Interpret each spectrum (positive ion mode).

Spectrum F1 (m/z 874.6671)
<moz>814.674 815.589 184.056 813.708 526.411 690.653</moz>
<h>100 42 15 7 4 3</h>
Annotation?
Best ion formula, uncertain: C52H93NO7P+. A better scan would help confirm this. RT = 22.9 min

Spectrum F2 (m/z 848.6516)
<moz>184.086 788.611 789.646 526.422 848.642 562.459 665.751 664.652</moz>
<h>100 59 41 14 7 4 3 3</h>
<annotation>"" "C48H85O6P+•" "" "C27H61NO6P+" "" "" "" ""</annotation>
Identity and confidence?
Ion C50H91NO7P+, likely [M+H]+ of C50H90NO7P; structure open. A better scan would help confirm this. Estimated probability 0.74. RT = 22.7 min

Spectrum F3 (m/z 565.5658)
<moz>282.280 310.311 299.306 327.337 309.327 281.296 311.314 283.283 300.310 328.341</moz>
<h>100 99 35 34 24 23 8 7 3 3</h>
<annotation>"C18H36NO+" "C20H40NO+" "C18H39N2O+" "C20H43N2O+" "C20H41N2+" "C18H37N2+" "" "" "" ""</annotation>
Which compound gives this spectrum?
Likely N-[2-(hexadecanoylamino)ethyl]octadecanamide, CCCCCCCCCCCCCCCCCC(=O)NCCNC(=O)CCCCCCCCCCCCCCC or a close isomer (C36H72N2O2, [M+H]+). Likely class: Fatty Acyls. Estimated probability 0.73. RT = 22.8 min.
Chance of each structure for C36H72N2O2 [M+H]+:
N-[2-(hexadecanoylamino)ethyl]octadecanamide, CCCCCCCCCCCCCCCCCC(=O)NCCNC(=O)CCCCCCCCCCCCCCC, p=0.73
none of these, p=0.27

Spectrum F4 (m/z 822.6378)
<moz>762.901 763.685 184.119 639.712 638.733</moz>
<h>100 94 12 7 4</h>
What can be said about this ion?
Best ion formula, uncertain: C48H89NO7P+. A better scan would help confirm this. Much of the strong signal is not assigned to this ion. RT = 22.8 min

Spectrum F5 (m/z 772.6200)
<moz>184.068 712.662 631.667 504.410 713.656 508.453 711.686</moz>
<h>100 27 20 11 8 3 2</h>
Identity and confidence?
Best ion formula, uncertain: C44H87NO7P+. Much of the strong signal is not assigned to this ion. RT = 22.7 min

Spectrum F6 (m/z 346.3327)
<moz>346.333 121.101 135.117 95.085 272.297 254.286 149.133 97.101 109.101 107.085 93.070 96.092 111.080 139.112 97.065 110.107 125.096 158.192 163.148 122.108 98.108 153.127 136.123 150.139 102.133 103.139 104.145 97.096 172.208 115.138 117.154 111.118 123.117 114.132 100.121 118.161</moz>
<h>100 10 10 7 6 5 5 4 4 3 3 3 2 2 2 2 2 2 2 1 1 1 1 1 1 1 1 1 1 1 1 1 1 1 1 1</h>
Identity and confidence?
Small ions: 139.112 C9H15O+, 135.117 C10H15+, 125.096 C8H13O+, 123.117 C9H15+, 121.101 C9H13+, 111.080 C7H11O+, 109.101 C8H13+, 107.085 C8H11+, 97.101 C7H13+, 97.065 C6H9O+, 95.085 C7H11+, 93.070 C7H9+. RT = 22.7 min

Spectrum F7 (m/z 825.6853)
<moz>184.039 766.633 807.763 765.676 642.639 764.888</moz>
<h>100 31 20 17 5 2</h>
<annotation>"C11H6NO2+" "C45H87N2O5P+•" "" "" "" ""</annotation>
Identity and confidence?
Best ion formula, uncertain: C48H94N2O6P+. A better scan would help confirm this. Estimated probability 0.53. RT = 22.8 min

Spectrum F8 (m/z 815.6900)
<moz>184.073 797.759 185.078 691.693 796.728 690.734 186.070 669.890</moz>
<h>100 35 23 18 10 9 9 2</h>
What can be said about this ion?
Best ion formula, uncertain: C47H94N2O6P+. What was isolated is the M+2 isotope of that ion. Estimated probability 0.72. RT = 23.0 min

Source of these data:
Organism: Homo sapiens
Acquired on: LTQ Velos ETD
Run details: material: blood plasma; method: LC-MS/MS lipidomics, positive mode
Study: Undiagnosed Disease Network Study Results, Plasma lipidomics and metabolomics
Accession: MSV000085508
